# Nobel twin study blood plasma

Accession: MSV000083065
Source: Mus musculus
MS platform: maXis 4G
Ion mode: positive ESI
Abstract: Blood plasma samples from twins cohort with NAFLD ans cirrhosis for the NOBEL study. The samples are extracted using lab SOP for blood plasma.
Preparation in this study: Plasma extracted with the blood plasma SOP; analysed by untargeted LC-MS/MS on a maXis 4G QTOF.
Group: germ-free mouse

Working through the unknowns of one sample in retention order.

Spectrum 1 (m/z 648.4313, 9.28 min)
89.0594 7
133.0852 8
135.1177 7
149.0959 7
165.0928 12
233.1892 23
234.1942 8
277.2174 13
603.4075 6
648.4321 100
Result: Best ion formula, uncertain: C33H62NO11+. The call may need more than this one scan.

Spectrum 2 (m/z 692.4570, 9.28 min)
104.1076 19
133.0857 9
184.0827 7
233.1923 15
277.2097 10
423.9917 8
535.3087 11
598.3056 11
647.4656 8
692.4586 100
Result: No formula scored well. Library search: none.

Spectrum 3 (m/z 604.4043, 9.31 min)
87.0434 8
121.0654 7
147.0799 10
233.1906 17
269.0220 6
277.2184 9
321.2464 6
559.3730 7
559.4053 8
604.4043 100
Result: No formula scored well. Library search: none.

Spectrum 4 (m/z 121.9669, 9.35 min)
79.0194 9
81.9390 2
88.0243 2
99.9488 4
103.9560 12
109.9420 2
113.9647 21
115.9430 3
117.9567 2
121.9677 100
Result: Likely inorganic or metal-containing ion.

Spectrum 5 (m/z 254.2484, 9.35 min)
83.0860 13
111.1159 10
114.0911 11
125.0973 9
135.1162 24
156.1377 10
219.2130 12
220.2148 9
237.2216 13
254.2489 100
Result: Ion formula C16H32NO+; adduct and structure open.

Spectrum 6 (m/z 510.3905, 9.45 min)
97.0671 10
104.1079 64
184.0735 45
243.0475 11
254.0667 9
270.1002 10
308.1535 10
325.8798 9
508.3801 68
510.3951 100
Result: Ion formula C26H57NO6P+; adduct and structure open.

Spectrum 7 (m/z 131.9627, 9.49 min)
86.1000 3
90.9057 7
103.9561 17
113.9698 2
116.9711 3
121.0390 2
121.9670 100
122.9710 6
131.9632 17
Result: Likely inorganic or metal-containing ion.

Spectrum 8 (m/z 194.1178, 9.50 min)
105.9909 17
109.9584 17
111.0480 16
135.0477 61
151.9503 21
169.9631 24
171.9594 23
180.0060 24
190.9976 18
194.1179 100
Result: Best ion formula, uncertain: C11H16NO2+. Some main peaks are unassigned, so the spectrum may be mixed.

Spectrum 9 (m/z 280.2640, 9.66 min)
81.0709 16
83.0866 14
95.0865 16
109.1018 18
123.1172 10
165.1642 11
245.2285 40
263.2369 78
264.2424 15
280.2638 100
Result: Probably FA 18:2 amide, C18H33NO, as [M+H]+.
Fragment ions: m/z 280.2638 C18H34NO+ (precursor) | m/z 263.2369 C18H31O+ | m/z 245.2285 C18H29+ | m/z 165.1642 C12H21+ | m/z 123.1172 C9H15+ | m/z 109.1018 C8H13+ | m/z 95.0865 C7H11+ | m/z 83.0866 C6H11+ | m/z 81.0709 C6H9+

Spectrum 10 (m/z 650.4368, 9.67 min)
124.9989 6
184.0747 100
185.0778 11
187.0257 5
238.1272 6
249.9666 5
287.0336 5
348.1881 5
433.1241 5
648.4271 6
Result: Probably PC 25:1;O, C33H64NO9P, as [M+H]+.
Fragment ions: m/z 287.0336 C11H12O7P+ | m/z 187.0257 C7H7O6+ | m/z 184.0747 C5H15NO4P+

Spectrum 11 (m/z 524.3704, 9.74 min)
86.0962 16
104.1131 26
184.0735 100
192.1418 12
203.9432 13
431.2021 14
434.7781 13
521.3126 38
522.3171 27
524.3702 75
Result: Ion formula C26H55NO7P+; adduct and structure open.

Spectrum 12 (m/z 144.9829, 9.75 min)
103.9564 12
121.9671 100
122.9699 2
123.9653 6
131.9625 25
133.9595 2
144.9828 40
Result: Best ion formula, uncertain: C5H2N2NaS+. The call may need more than this one scan. Some main peaks are unassigned, so the spectrum may be mixed.

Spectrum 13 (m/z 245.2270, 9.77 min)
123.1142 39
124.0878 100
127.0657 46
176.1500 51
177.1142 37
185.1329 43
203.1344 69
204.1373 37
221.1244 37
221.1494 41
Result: No formula scored well. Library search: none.

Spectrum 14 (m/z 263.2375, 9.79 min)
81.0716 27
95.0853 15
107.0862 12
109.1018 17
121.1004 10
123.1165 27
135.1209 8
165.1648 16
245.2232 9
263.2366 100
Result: Ion formula C18H31O+; adduct and structure open. May be an in-source fragment.

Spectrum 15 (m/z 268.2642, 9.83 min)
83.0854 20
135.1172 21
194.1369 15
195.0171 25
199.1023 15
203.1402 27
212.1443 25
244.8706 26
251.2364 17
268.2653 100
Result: Best ion formula, uncertain: C17H34NO+. This scan alone may not settle the call. Some main peaks are unassigned, so the spectrum may be mixed.
